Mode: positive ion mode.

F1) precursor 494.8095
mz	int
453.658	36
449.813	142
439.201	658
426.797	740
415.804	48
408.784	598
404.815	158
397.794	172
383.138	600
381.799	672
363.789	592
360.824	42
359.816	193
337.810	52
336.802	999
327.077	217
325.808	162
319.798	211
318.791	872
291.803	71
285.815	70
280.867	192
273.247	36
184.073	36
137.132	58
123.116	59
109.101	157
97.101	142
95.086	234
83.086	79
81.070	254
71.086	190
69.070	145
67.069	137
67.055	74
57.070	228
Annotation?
Reads as inorganic or metal-containing ion. tR 26.4 min.

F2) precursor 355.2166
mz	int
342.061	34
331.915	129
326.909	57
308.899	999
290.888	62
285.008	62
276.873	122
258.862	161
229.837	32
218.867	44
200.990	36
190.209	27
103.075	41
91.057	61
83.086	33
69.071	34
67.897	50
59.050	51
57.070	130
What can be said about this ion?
Fragments with one fitting formula: 59.050 C3H7O+, 57.070 C4H9+. Formula: undetermined. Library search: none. tR 26.4 min.

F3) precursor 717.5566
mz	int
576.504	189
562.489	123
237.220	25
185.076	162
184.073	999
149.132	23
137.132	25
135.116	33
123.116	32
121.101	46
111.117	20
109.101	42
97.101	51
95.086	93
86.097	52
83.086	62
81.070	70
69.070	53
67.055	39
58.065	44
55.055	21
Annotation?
Fragments with one fitting formula: 97.101 C7H13+, 95.086 C7H11+, 86.097 C5H12N+, 83.086 C6H11+, 81.070 C6H9+, 69.070 C5H9+. Formula: undetermined. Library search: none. tR 26.5 min.

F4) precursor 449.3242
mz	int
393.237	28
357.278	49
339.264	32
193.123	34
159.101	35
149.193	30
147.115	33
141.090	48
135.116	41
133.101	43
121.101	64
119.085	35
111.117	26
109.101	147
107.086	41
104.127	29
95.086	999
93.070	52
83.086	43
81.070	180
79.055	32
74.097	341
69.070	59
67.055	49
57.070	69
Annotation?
Assigned ions: 109.101 C8H13+, 95.086 C7H11+, 81.070 C6H9+, 57.070 C4H9+. Ion formula probably C27H45O5+. tR 26.6 min.

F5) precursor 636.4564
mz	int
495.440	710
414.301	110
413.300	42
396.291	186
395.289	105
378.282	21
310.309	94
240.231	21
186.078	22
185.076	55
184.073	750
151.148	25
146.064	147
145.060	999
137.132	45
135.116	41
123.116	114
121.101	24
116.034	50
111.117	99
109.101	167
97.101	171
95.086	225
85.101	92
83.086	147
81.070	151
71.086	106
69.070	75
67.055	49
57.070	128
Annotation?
Losses from the precursor: C2H8NO4P to 495.440. The ion is C33H67NO8P+. Class: Glycerophospholipids. tR 26.7 min.

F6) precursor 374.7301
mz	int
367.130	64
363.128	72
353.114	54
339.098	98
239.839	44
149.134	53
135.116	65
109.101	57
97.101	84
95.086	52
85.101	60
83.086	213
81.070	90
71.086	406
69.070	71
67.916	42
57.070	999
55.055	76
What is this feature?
Fragments with one fitting formula: 135.116 C10H15+, 109.101 C8H13+, 97.101 C7H13+, 85.101 C6H13+, 83.086 C6H11+, 81.070 C6H9+, 69.070 C5H9+. Formula: undetermined. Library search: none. tR 26.7 min.

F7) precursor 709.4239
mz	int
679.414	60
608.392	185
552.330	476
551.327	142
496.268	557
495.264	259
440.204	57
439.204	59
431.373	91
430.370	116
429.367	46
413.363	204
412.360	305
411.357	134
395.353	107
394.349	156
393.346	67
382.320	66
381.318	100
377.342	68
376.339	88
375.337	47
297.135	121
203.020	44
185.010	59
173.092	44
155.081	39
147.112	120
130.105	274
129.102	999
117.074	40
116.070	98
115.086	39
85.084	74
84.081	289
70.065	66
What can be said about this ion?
Fragments with one fitting formula: 147.112 C6H15N2O2+, 129.102 C6H13N2O+, 116.070 C5H10NO2+, 84.081 C5H10N+, 70.065 C4H8N+. Often a marker: 84.081 (lysine or pipecolate immonium); isomers are possible. Formula: undetermined. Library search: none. tR 26.7 min.

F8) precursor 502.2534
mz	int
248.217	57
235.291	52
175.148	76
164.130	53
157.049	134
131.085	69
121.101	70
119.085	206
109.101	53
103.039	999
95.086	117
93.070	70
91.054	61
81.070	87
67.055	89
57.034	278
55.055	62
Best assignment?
Peaks explained: 157.049 C7H9O4+, 119.085 C9H11+, 103.039 C4H7O3+, 57.034 C3H5O+. Ion formula probably C24H41NO8P+. tR 26.7 min.

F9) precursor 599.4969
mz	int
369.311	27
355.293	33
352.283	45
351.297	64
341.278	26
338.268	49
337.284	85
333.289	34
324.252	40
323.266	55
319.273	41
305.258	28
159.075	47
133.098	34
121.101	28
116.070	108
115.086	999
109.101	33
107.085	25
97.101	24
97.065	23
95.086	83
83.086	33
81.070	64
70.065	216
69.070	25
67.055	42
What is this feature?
Fragments with one fitting formula: 116.070 C5H10NO2+, 115.086 C5H11N2O+, 95.086 C7H11+, 81.070 C6H9+, 70.065 C4H8N+. Often a marker: 70.065 (proline immonium); isomers are possible. Formula candidates: C34H67N2O6+ (score 0.71, explains 77%). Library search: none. tR 26.9 min.

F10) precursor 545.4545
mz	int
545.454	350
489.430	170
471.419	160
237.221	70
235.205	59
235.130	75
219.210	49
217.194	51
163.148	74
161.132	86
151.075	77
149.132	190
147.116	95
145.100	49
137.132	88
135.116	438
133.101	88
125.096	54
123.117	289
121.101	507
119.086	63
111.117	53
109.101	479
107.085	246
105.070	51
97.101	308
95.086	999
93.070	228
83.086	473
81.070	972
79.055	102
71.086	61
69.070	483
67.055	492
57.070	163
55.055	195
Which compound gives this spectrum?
Fragment formulas: 121.101 C9H13+, 95.086 C7H11+, 81.070 C6H9+, 67.055 C5H7+. Ion formula probably C35H61O4+. tR 27.0 min.

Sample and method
Species: Cellulophaga lytica
Instrument: Q Exactive Plus
Preparation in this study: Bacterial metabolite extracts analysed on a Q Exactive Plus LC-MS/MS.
Setting: Wadden Sea isolate
Material: bacterial metabolite extract
Study: microbeMASST submission MPI Bremen
